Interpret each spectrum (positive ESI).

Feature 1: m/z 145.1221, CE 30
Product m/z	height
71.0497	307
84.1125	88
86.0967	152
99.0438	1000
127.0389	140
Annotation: Low-mass fragments fit 86.0967 C5H12N+, 71.0497 C4H7O+. Often a marker: 86.0967 (leucine or isoleucine immonium); isomers are possible. Formula: undetermined. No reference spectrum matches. The spectrum may be mixed. Retention time: 26 s.

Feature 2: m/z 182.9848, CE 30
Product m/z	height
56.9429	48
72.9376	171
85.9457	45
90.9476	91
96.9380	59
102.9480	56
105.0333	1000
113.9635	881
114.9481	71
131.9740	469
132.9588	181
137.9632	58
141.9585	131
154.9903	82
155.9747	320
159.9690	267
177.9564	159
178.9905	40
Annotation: Reads as inorganic or metal-containing ion. Estimated probability 0.80. Retention time: 36 s.

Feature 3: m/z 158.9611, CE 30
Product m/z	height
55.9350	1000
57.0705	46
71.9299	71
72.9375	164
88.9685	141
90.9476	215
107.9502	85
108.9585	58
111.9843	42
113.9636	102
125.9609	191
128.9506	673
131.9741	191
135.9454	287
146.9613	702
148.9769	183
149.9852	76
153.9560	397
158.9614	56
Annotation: Reads as inorganic or metal-containing ion. Estimated probability 0.80. Retention time: 18 s.

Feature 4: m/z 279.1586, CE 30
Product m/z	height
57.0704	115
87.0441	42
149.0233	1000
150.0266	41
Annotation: Ion C16H23O4+, likely [M+H]+ of C16H22O4; structure open. Estimated probability 1.00. Retention time: 22 s.
Structure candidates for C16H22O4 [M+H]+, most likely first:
Dibutyl phthalate, CCCCOC(=O)c1ccccc1C(=O)OCCCC 0.30
Diisobutyl phthalate, CC(C)COC(=O)c1ccccc1C(=O)OCC(C)C 0.11
something else 0.59
Assigned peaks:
57.0704: C4H9+
87.0441: C4H7O2+
149.0233: C8H5O3+

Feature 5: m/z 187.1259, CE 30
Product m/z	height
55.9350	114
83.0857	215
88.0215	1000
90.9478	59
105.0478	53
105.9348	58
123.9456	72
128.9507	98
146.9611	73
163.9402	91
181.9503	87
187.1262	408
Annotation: [M+H]+ of C9H18N2S; a weak lead is 3-cyclohexyl-1,1-dimethylthiourea, CN(C)C(=S)NC1CCCCC1 or something close to it. Estimated probability 0.52. Retention time: 34 s.
Structure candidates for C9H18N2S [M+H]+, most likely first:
3-cyclohexyl-1,1-dimethylthiourea, CN(C)C(=S)NC1CCCCC1 0.35
something else 0.65
Assigned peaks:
83.0857: C6H11+
88.0215: C3H6NS+
105.0478: C3H9N2S+
187.1262: C9H19N2S+ precursor

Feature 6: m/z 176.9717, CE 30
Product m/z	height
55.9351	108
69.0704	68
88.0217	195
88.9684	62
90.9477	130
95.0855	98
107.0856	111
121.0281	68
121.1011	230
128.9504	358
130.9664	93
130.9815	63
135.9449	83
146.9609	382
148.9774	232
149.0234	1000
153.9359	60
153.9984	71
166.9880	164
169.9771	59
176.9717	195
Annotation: Reads as inorganic or metal-containing ion. Estimated probability 0.80. Retention time: 21 s.

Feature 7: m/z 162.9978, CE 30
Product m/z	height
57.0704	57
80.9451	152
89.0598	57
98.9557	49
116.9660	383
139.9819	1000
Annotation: Reads as inorganic or metal-containing ion. Estimated probability 0.80. Retention time: 4 s.

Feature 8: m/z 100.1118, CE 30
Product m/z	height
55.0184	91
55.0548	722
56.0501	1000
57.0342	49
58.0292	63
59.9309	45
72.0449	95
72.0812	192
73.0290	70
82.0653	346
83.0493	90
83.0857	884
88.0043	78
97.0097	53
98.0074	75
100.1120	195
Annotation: Best ion formula, uncertain: C6H14N+. This spectrum alone may not be enough to confirm it. Estimated probability 0.84. The spectrum may be mixed. Retention time: 20 s.
Structure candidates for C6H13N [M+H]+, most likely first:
Cyclohexylamine, NC1CCCCC1 0.42
something else 0.58
Assigned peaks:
55.0548: C4H7+
56.0501: C3H6N+
72.0812: C4H10N+
83.0857: C6H11+
100.1120: C6H14N+ precursor

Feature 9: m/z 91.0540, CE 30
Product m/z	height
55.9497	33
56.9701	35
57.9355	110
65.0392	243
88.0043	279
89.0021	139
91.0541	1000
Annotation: Best ion formula, uncertain: C7H7+. Retention time: 7 s.

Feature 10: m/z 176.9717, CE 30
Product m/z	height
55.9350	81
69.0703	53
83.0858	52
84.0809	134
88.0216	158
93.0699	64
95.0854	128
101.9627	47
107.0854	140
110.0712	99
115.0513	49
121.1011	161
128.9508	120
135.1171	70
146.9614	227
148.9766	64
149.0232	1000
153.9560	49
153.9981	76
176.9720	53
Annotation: Reads as inorganic or metal-containing ion. This scan alone may not settle the call. Estimated probability 0.78. The spectrum may be mixed. Retention time: 38 s.

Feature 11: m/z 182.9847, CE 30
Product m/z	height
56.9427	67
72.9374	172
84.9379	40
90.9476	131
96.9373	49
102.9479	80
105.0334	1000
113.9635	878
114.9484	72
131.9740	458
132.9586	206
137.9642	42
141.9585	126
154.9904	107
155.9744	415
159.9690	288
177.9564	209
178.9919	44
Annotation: Reads as inorganic or metal-containing ion. Estimated probability 0.80. Retention time: 3 s.

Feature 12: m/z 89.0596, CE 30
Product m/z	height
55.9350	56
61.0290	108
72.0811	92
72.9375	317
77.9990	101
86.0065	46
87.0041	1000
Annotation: The ion is C4H9O2+. This scan alone may not settle the call. Much of the strong signal is not assigned to this ion. The spectrum may be mixed. Retention time: 25 s.

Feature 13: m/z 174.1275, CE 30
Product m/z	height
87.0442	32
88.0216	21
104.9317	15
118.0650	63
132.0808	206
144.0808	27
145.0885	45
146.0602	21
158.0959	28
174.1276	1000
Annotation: [M+H]+ of C12H15N; probably 2,2,4-Trimethyl-1,2-dihydroquinoline, CC1=CC(C)(C)Nc2ccccc21 or a near isomer. Class: Quinolines and derivatives. Estimated probability 0.86. Retention time: 20 s.
Structure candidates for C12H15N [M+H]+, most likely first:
2,2,4-Trimethyl-1,2-dihydroquinoline, CC1=CC(C)(C)Nc2ccccc21 0.46
something else 0.54
Assigned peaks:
118.0650: C8H8N+
132.0808: C9H10N+
144.0808: C10H10N+
145.0885: C10H11N+•
158.0959: C11H12N+
174.1276: C12H16N+ precursor

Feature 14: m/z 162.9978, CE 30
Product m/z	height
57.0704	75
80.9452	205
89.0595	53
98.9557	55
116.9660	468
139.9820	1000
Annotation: Reads as inorganic or metal-containing ion. Estimated probability 0.80. The spectrum may be mixed. Retention time: 37 s.

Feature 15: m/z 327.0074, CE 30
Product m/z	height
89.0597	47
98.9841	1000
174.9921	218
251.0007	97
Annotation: Best ion formula, uncertain: C9H19Cl3O4P+. Estimated probability 0.80. Retention time: 5 s.
Structure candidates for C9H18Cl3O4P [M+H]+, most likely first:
Tris(2-chloropropyl) phosphate, CC(Cl)COP(=O)(OCC(C)Cl)OCC(C)Cl 0.19
Tris(1-chloro-2-propyl)phosphate, CC(CCl)OP(=O)(OC(C)CCl)OC(C)CCl 0.17
bis(1-chloropropan-2-yl) 2-chloropropyl phosphate, CC(Cl)COP(=O)(OC(C)CCl)OC(C)CCl 0.06
1-chloropropan-2-yl bis(2-chloropropyl) phosphate, CC(Cl)COP(=O)(OCC(C)Cl)OC(C)CCl 0.04
Tris(3-chloropropyl) phosphate, O=P(OCCCCl)(OCCCCl)OCCCCl 0.04
something else 0.50

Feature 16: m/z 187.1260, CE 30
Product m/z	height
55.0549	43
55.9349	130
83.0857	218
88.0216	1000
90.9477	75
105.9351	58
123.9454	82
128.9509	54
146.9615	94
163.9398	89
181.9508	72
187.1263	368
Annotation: [M+H]+ of C9H18N2S; a weak lead is 3-cyclohexyl-1,1-dimethylthiourea, CN(C)C(=S)NC1CCCCC1 or something close to it. Estimated probability 0.52. Retention time: 18 s.
Structure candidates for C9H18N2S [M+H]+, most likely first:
3-cyclohexyl-1,1-dimethylthiourea, CN(C)C(=S)NC1CCCCC1 0.35
something else 0.65
Assigned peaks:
55.0549: C4H7+
83.0857: C6H11+
88.0216: C3H6NS+
187.1263: C9H19N2S+ precursor

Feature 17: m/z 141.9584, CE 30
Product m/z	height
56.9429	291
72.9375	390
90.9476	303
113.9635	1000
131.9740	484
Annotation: Reads as inorganic or metal-containing ion. Estimated probability 0.80. Retention time: 18 s.

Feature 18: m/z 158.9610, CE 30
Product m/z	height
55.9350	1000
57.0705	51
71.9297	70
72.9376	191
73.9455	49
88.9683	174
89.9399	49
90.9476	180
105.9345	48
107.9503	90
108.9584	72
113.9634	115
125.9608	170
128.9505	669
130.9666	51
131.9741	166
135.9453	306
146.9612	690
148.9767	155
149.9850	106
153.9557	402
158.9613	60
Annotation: Reads as inorganic or metal-containing ion. Estimated probability 0.80. Retention time: 34 s.

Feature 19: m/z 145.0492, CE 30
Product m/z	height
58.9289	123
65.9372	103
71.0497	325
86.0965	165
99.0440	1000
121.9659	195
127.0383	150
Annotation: Precursor loses H2O to 127.0383, CH2O2 to 99.0440, C2H2O3 to 71.0497. Low-mass fragments fit 99.0440 C5H7O2+, 71.0497 C4H7O+. Formula: undetermined. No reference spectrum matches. Retention time: 35 s.

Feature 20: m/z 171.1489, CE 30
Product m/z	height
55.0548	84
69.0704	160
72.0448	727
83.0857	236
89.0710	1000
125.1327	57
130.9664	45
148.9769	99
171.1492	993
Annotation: Ion C9H19N2O+, likely [M+H]+ of C9H18N2O; structure open. Estimated probability 0.89. Retention time: 17 s.
Structure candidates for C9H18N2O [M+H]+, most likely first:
3-Cyclohexyl-1,1-dimethylurea, CN(C)C(=O)NC1CCCCC1 0.28
something else 0.72
Assigned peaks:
55.0548: C4H7+
69.0704: C5H9+
72.0448: C3H6NO+
83.0857: C6H11+
89.0710: C3H9N2O+
171.1492: C9H19N2O+ precursor

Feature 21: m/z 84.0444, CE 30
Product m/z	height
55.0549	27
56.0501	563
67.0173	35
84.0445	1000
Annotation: Ion C4H6NO+, likely [M+H]+ of C4H5NO; structure open. Estimated probability 0.84. The spectrum may be mixed. Retention time: 22 s.
Assigned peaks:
56.0501: C3H6N+
67.0173: C4H3O+
84.0445: C4H6NO+ precursor

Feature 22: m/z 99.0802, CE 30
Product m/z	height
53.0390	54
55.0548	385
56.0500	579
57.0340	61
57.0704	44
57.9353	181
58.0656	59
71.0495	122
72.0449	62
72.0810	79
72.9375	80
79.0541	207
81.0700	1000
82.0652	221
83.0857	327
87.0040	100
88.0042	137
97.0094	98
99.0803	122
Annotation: Ion C6H11O+, likely [M+H]+ of C6H10O; structure open. The spectrum may be mixed. Retention time: 7 s.

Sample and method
Mass spectrometer: Thermo Scientific Q Exactive Plus
Accession: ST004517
